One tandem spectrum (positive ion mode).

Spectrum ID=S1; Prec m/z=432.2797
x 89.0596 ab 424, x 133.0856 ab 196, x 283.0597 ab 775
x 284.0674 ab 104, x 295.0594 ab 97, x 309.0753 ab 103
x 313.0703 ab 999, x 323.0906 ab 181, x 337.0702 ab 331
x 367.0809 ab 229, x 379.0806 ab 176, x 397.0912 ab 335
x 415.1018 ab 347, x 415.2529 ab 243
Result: Tentative composition C18H42NO10+. Some main peaks are unassigned, so the spectrum may be mixed. RT = 6.3 min Energy setting: 30.

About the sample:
Acquired on: Thermo Scientific Q Exactive Plus
